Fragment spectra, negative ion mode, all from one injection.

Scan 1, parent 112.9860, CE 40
68.9959:100[CF3-] 81.9535:3 91.9785:2 112.9859:4[C2F3O2- (precursor)]
Assignment: Tentatively Trifluoroacetic acid, O=C(O)C(F)(F)F (C2HF3O2, [M-H]-). Estimated probability 0.55. RT = 8.8 min.
Candidates for C2HF3O2 [M-H]-, with the chance of each: 0.55 Trifluoroacetic acid, O=C(O)C(F)(F)F; 0.09 2,2-difluoro-2-hydroxyacetyl fluoride, O=C(F)C(O)(F)F; 0.04 difluoromethyl carbonofluoridate, O=C(F)OC(F)F; 0.32 none of these

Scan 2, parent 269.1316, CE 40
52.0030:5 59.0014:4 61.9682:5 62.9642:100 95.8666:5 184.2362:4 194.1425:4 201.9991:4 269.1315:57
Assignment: Likely formula C14H23O3P ([M-H]-, ion C14H22O3P-). This scan alone may not settle the call. Estimated probability 0.71. RT = 8.3 min

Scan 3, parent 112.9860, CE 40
57.8905:2 68.9959:100[CF3-] 81.9533:3 84.9910:3 112.9855:4[C2F3O2- (precursor)]
Assignment: Tentatively Trifluoroacetic acid, O=C(O)C(F)(F)F (C2HF3O2, [M-H]-). Likely class: Carboxylic acids and derivatives. Estimated probability 0.53. RT = 8.3 min.
Candidates for C2HF3O2 [M-H]-, with the chance of each: 0.53 Trifluoroacetic acid, O=C(O)C(F)(F)F; 0.47 none of these

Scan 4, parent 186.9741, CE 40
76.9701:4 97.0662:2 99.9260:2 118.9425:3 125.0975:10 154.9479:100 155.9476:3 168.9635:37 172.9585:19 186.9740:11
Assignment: Reads as inorganic or metal-containing ion. Estimated probability 0.80. RT = 8.1 min

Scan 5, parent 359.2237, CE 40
57.0345:35[C3H5O-] 59.0139:67[C2H3O2-] 69.0347:43[C4H5O-] 71.0503:48[C4H7O-] 95.0504:30[C6H7O-] 97.0298:78[C5H5O2-] 123.0819:27[C8H11O-] 153.0927:30[C9H13O2-] 193.1239:69[C12H17O2-] 239.1809:28[C18H23-] 297.2236:27[C21H29O-] 331.2680:39 341.2141:34[C22H29O3-] 359.2238:100[C22H31O4- (precursor)]
Assignment: A weak lead: FA 22:6;O2, C22H32O4, [M-H]-. Estimated probability 0.66. RT = 8.5 min

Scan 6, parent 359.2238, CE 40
59.0139:99[C2H3O2-] 69.0347:95[C4H5O-] 83.0503:39[C5H7O-] 107.0869:34[C8H11-] 109.0297:54[C6H5O2-] 111.0819:58[C7H11O-] 121.1027:35[C9H13-] 137.0977:37[C9H13O-] 153.0927:64[C9H13O2-] 219.1395:58[C14H19O2-] 235.1349:38[C14H19O3-] 297.2228:53[C21H29O-] 331.2682:100 359.2234:82[C22H31O4- (precursor)]
Assignment: Ion formula C22H31O4-; adduct and structure open. Estimated probability 1.00. RT = 8.6 min

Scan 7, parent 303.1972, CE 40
59.0139:43[C2H3O2-] 67.0252:11 71.0503:12[C4H7O-] 92.0222:11 112.9860:49 115.8801:10 173.1353:12[C13H17-] 193.1237:90[C12H17O2-] 201.1652:30[C15H21-] 241.1966:40[C18H25-] 245.1557:12[C16H21O2-] 259.2071:28[C18H27O-] 285.1875:16[C19H25O2-] 303.1974:100[C19H27O3- (precursor)]
Assignment: Likely formula C19H28O3 ([M-H]-, ion C19H27O3-). Estimated probability 0.79. RT = 8.5 min

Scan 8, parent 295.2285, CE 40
57.0346:1[C3H5O-] 125.0978:1[C8H13O-] 141.1288:1[C9H17O-] 151.1135:1[C10H15O-] 153.1285:1[C10H17O-] 158.9788:1 169.1242:2[C10H17O2-] 197.1187:1[C11H17O3-] 251.2382:1[C17H31O-] 277.2179:9[C18H29O2-] 295.2286:100[C18H31O3- (precursor)]
Assignment: Probably FA 18:2;O, C18H32O3, as [M-H]-. Estimated probability 0.71. RT = 8.7 min

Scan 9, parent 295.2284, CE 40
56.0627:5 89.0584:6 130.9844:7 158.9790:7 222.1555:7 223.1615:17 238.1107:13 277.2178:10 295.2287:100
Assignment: Ion formula C18H31O3-; adduct and structure open. RT = 8.7 min

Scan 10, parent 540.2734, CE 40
59.0140:13[C2H3O2-] 78.9593:57[O3P-] 140.0124:16[C2H7NO4P-] 196.0387:14[C5H11NO5P-] 208.9818:15 214.0496:17[C5H13NO6P-] 241.1970:24[C18H25-] 281.2289:33[C21H29-] 285.1861:21 299.2395:13[C21H31O-] 303.7957:18 325.2182:28 343.2283:100 540.2732:48[C27H43NO8P- (precursor)]
Assignment: A weak lead: LPE 22:6;O, C27H44NO8P, [M-H]-. Estimated probability 0.55. RT = 8.7 min

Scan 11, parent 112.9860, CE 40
68.8889:2 68.9959:100[CF3-] 81.9532:3 84.9908:6[CF3O-] 112.9859:4[C2F3O2- (precursor)]
Assignment: Tentatively Trifluoroacetic acid, O=C(O)C(F)(F)F (C2HF3O2, [M-H]-). Likely class: Carboxylic acids and derivatives. Estimated probability 0.53. RT = 8.6 min.
Candidates for C2HF3O2 [M-H]-, with the chance of each: 0.53 Trifluoroacetic acid, O=C(O)C(F)(F)F; 0.47 none of these

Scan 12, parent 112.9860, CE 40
68.9958:100[CF3-] 69.0518:2 81.9532:3 84.9909:4 89.8867:3 112.9858:5[C2F3O2- (precursor)]
Assignment: Tentatively Trifluoroacetic acid, O=C(O)C(F)(F)F (C2HF3O2, [M-H]-). Estimated probability 0.53. RT = 8.6 min.
Candidates for C2HF3O2 [M-H]-, with the chance of each: 0.53 Trifluoroacetic acid, O=C(O)C(F)(F)F; 0.47 none of these

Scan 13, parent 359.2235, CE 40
59.0139:37[C2H3O2-] 83.0504:40[C5H7O-] 97.0298:36[C5H5O2-] 106.0681:21 133.0182:22 133.9480:25 187.1498:53[C14H19-] 232.0660:21 233.1554:89[C15H21O2-] 236.0841:19 297.2215:21[C21H29O-] 331.2682:52 341.2138:39[C22H29O3-] 359.2233:100[C22H31O4- (precursor)]
Assignment: Best ion formula, uncertain: C22H31O4-. Estimated probability 0.87. RT = 8.2 min

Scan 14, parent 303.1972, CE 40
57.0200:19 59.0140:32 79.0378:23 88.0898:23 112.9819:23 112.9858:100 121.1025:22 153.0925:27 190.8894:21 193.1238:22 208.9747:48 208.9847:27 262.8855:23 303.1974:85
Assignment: Ion formula C19H27O3-; adduct and structure open. This scan alone may not settle the call. RT = 8.5 min

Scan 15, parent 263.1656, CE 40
71.9450:1 119.0506:4[C8H7O-] 146.8688:2 147.0822:3[C10H11O-] 208.9737:2 219.1759:39[C15H23O-] 263.1656:100[C16H23O3- (precursor)]
Assignment: Likely formula C16H24O3 ([M-H]-, ion C16H23O3-). Estimated probability 0.89. RT = 8.8 min

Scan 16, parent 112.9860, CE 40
68.9959:100[CF3-] 81.9532:4 84.9909:4 89.0885:2 112.9856:3[C2F3O2- (precursor)]
Assignment: Tentatively Trifluoroacetic acid, O=C(O)C(F)(F)F (C2HF3O2, [M-H]-). Likely class: Carboxylic acids and derivatives. Estimated probability 0.53. RT = 8.7 min.
Candidates for C2HF3O2 [M-H]-, with the chance of each: 0.53 Trifluoroacetic acid, O=C(O)C(F)(F)F; 0.47 none of these

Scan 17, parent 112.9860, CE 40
56.0180:2 68.9959:100[CF3-] 84.9909:4[CF3O-] 112.9858:4[C2F3O2- (precursor)]
Assignment: Tentatively Trifluoroacetic acid, O=C(O)C(F)(F)F (C2HF3O2, [M-H]-). Likely class: Carboxylic acids and derivatives. Estimated probability 0.53. RT = 8.4 min.
Candidates for C2HF3O2 [M-H]-, with the chance of each: 0.53 Trifluoroacetic acid, O=C(O)C(F)(F)F; 0.13 2,2-difluoro-2-hydroxyacetyl fluoride, O=C(F)C(O)(F)F; 0.03 fluoro 2,2-difluoroacetate, O=C(OF)C(F)F; 0.31 none of these

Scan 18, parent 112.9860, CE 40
68.9959:100[CF3-] 84.9910:4[CF3O-] 112.9861:6[C2F3O2- (precursor)]
Assignment: [M-H]- of C2HF3O2; a weak lead is Trifluoroacetic acid, O=C(O)C(F)(F)F or something close to it. Likely class: Carboxylic acids and derivatives. Estimated probability 0.52. RT = 8.5 min.
Candidates for C2HF3O2 [M-H]-, with the chance of each: 0.48 Trifluoroacetic acid, O=C(O)C(F)(F)F; 0.52 none of these

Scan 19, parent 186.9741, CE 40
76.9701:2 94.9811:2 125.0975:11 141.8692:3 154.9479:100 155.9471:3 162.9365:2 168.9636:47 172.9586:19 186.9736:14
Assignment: Reads as inorganic or metal-containing ion. Estimated probability 0.80. RT = 8.2 min

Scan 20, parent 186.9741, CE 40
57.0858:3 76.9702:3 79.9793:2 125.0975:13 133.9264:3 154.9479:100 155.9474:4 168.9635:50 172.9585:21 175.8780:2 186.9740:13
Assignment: Reads as inorganic or metal-containing ion. Estimated probability 0.80. RT = 8.4 min

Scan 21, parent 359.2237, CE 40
59.0139:35[C2H3O2-] 71.0503:21[C4H7O-] 83.0505:23[C5H7O-] 97.0298:46[C5H5O2-] 97.0661:22[C6H9O-] 101.0248:28[C4H5O3-] 109.0661:13[C7H9O-] 189.1657:27[C14H21-] 233.1553:100[C15H21O2-] 283.1716:13[C19H23O2-] 297.2232:24[C21H29O-] 303.8025:12 341.2136:14[C22H29O3-] 359.2238:84[C22H31O4- (precursor)]
Assignment: A weak lead: FA 22:6;O2, C22H32O4, [M-H]-. Estimated probability 0.50. RT = 8.3 min

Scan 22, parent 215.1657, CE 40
59.0139:100[C2H3O2-] 80.0626:5 114.8863:4 118.9669:5 177.0409:5 208.9807:6 215.1659:37[C12H23O3- (precursor)]
Assignment: [M-H]- of C12H24O3; a weak lead is 3-hydroxylauric acid, CCCCCCCCCC(O)CC(=O)O or something close to it. Estimated probability 0.55. RT = 8.3 min.
Candidates for C12H24O3 [M-H]-, with the chance of each: 0.55 3-hydroxylauric acid, CCCCCCCCCC(O)CC(=O)O; 0.45 none of these

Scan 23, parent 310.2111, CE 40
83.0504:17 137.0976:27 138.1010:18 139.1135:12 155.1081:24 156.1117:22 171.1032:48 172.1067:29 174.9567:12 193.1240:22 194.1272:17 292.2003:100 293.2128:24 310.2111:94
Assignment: Ion formula C18H29O4-; adduct and structure open. What was isolated is the M+1 isotope of that ion. RT = 8.2 min

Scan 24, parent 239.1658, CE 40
59.0139:100[C2H3O2-] 88.1232:4 96.9368:4 96.9603:4 102.9572:8 187.0516:4 195.1397:5[C12H19O2-] 195.2207:3 201.0236:4 201.8329:5 239.1658:30[C14H23O3- (precursor)]
Assignment: A weak lead: FA 14:2;O, C14H24O3, [M-H]-. This scan alone may not settle the call. Estimated probability 0.59. RT = 8.3 min

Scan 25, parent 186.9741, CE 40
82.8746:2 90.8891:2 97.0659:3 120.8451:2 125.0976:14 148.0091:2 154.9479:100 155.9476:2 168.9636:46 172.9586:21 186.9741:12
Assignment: Reads as inorganic or metal-containing ion. Estimated probability 0.80. RT = 8.3 min

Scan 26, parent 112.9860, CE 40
68.9959:100[CF3-] 84.9908:4 85.0296:3
Assignment: [M-H]- of C2HF3O2; a weak lead is Trifluoroacetic acid, O=C(O)C(F)(F)F or something close to it. Estimated probability 0.52. RT = 8.2 min.
Candidates for C2HF3O2 [M-H]-, with the chance of each: 0.49 Trifluoroacetic acid, O=C(O)C(F)(F)F; 0.51 none of these

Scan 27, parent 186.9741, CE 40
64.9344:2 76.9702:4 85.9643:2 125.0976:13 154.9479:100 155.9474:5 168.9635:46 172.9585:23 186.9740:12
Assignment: Reads as inorganic or metal-containing ion. Estimated probability 0.80. RT = 8.2 min

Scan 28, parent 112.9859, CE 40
68.9959:100[CF3-] 81.9534:3 84.9908:5[CF3O-] 102.1199:2 106.8646:3 112.9858:4[C2F3O2- (precursor)]
Assignment: Tentatively Trifluoroacetic acid, O=C(O)C(F)(F)F (C2HF3O2, [M-H]-). Estimated probability 0.53. RT = 8.2 min.
Candidates for C2HF3O2 [M-H]-, with the chance of each: 0.53 Trifluoroacetic acid, O=C(O)C(F)(F)F; 0.47 none of these

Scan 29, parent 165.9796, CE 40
57.9757:4[CNS-] 64.9820:2 65.9031:1 81.0254:1 102.0352:2[C7H4N-] 134.0074:18[C7H4NS-] 165.9796:100[C7H4NS2- (precursor)]
Assignment: Likely 2-Mercaptobenzothiazole, Sc1nc2ccccc2s1 or a close isomer (C7H5NS2, [M-H]-). Likely class: Benzothiazoles. Estimated probability 0.82. RT = 8.8 min.
Candidates for C7H5NS2 [M-H]-, with the chance of each: 0.45 2-Mercaptobenzothiazole, Sc1nc2ccccc2s1; 0.55 none of these

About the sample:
Sample origin: Homo sapiens
Mass spectrometer: Thermo Q Exactive HF-X Orbitrap
Preparation in this study: Cells extracted with methanol:acetonitrile:water (2:2:1), dried, reconstituted in 50% methanol; UPLC BEH C18, positive and negative ESI, Q Exactive HF-X, full scan 70-1050 m/z with data-dependent MS/MS.
Run details: method: reversed phase C18, negative mode; material: monocytes (cultured cells); treatment: beta-glucan plus physiologic carbon sources; chromatography: Reversed phase; ACQUITY UPLC BEH C18 (100 x 2.1mm,1.7um); sample source: Cultured cells
Study: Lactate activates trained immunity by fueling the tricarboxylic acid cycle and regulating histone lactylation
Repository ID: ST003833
